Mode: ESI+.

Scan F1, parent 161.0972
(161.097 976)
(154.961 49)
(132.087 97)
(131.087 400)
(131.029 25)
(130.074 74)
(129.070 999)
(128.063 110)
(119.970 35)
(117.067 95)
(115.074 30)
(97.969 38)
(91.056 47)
Precursor loses CH2O to 131.087, CH4O to 129.070. Candidate ion formulas, none certain: C11H13O+ 0.81. If C11H13O+: assigned ions: 131.087 C10H11+, 129.070 C10H9+. Observed at 159 s.

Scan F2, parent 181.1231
(181.123 999) C11H17O2+ (precursor)
(163.112 26) C11H15O+ (loss of H2O)
(159.972 22)
(139.073 26)
(138.034 20)
(135.117 149) C10H15+ (loss of CH2O2)
(123.098 19)
(121.103 50)
(121.066 28)
(115.978 20)
(107.085 37) C8H11+ (loss of C3H6O2)
(107.050 20) C7H7O+ (loss of C4H10O)
(93.072 17)
(83.049 22) C5H7O+ (loss of C6H10O)
Likely formula C11H16O2 ([M+H]+, ion C11H17O2+). Confidence 0.89. Observed at 177 s.
Structure candidates for C11H16O2 [M+H]+, most likely first: 0.29 Dihydroactinidiolide, CC1(C)CCCC2(C)OC(=O)C=C12; 0.03 4,7-dimethyl-3,4,5,6,7,8-hexahydrochromen-2-one, CC1CCC2=C(C1)OC(=O)CC2C; 0.03 2,2,3-trimethyl-4-oxatricyclo[4.3.0.03,8]nonan-5-one, CC1(C)C2CC3CC2C(=O)OC31C; 0.65 something else

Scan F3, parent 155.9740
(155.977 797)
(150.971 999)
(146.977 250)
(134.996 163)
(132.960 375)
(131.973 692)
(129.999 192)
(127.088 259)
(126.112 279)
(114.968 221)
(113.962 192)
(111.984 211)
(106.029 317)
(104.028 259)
Precursor loses C2H2O to 113.962, CO2 to 111.984. Observed at 141 s.

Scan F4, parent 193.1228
(193.125 312)
(168.948 109)
(162.101 152)
(161.984 61)
(161.096 303) C11H13O+ (loss of CH4O)
(150.967 61)
(145.100 175)
(144.091 116)
(143.086 999) C11H11+ (loss of CH6O2)
(131.086 428) C10H11+ (loss of C2H6O2)
(128.991 82)
(128.062 105)
(115.060 116)
(105.068 112)
Tentative composition C12H17O2+. This ion alone may not settle the call. Confidence 0.81. Observed at 161 s.

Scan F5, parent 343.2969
(343.297 151) C19H39N2O3+ (precursor)
(341.274 65)
(328.205 72)
(327.203 104)
(323.233 72)
(283.113 55)
(278.101 59)
(276.944 57)
(248.943 70)
(240.234 999) C15H30NO+
(240.203 106)
(131.100 76)
(130.040 68)
(98.916 63)
Tentative composition C19H39N2O3+. Confidence 0.90. Observed at 185 s.

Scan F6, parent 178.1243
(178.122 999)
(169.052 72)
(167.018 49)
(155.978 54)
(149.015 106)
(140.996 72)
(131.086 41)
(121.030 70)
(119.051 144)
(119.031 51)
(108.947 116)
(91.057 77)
Tentative composition C11H16NO+. This scan alone may not settle the call. Observed at 204 s.

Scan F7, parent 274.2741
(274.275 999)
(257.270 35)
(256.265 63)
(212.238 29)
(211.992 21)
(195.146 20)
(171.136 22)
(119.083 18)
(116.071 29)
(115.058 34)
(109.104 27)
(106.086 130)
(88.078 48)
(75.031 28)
Composition C16H36NO2+; not identified further. Observed at 185 s.

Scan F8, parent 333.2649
(307.750 101)
(297.243 176) C18H33O3+ (loss of 2 H2O)
(291.172 87)
(280.237 190)
(279.231 999) C18H31O2+ (loss of 3 H2O)
(261.221 87) C18H29O+ (loss of H8O4)
(217.137 121)
(203.132 119)
(187.131 146)
(133.101 82) C10H13+
(127.109 109)
(113.097 148) C7H13O+
(112.972 89)
(81.076 96)
Tentative composition C18H37O5+. Confidence 0.84. Observed at 192 s.
Structure candidates for C18H36O5 [M+H]+, most likely first: 0.07 Isophloionolic acid, O=C(O)CCCCCCCC(O)C(O)CCCCCCCCO; 0.06 9,10,12-trihydroxyoctadecanoic acid, CCCCCCC(O)CC(O)C(O)CCCCCCCC(=O)O; 0.04 9,10,13-trihydroxystearic acid, CCCCCC(O)CCC(O)C(O)CCCCCCCC(=O)O; 0.83 something else

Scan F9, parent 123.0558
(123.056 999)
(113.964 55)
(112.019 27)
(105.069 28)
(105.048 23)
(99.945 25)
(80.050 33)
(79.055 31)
Likely formula C6H6N2O ([M+H]+, ion C6H7N2O+). Observed at 146 s.

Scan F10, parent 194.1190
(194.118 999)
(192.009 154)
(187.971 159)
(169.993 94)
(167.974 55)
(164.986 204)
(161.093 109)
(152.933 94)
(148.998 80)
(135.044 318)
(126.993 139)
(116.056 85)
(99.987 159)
Tentative composition C11H16NO2+. This scan alone may not settle the call. Observed at 200 s.

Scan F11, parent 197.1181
(197.117 999) C11H17O3+ (precursor)
(180.112 28)
(179.107 268) C11H15O2+ (loss of H2O)
(173.985 161)
(170.064 18)
(161.099 70)
(155.973 59)
(135.118 69) C10H15+ (loss of CH2O3)
(133.102 68) C10H13+ (loss of CH2O2 + H2O)
(132.960 23)
(117.077 21)
(107.085 50) C8H11+ (loss of C3H6O3)
(96.053 14)
(93.070 38) C7H9+
[M+H]+ of C11H16O3, probably Loliolide, CC1(C)CC(O)CC2(C)OC(=O)C=C12. Confidence 0.85. Observed at 139 s.
Structure candidates for C11H16O3 [M+H]+, most likely first: 0.85 Loliolide, CC1(C)CC(O)CC2(C)OC(=O)C=C12; 0.15 something else

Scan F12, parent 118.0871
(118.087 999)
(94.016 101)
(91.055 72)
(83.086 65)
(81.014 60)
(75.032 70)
Tentative composition C5H12NO2+. This scan alone may not settle the call. Observed at 180 s.

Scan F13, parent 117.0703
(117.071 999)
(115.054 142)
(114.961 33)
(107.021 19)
Composition C9H9+; not identified further. Observed at 163 s.

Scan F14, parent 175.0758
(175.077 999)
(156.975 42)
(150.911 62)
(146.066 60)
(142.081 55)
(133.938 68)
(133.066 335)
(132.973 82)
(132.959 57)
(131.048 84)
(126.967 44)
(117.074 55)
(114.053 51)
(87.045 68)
Precursor loses C2H2O to 133.066. Observed at 148 s.

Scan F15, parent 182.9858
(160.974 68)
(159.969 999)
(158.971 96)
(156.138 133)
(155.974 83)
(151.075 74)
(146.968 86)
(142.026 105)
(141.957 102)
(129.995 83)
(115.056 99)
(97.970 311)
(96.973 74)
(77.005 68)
Reads as inorganic or metal-containing ion. This scan alone may not settle the call. Confidence 0.75. Observed at 152 s.

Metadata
Organism or sample type: Mus musculus
Instrument: Bruker impact HD (Q-TOF)
Preparation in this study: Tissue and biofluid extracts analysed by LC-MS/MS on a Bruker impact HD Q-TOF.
Run details: time: embryonic day 17.5
Dataset: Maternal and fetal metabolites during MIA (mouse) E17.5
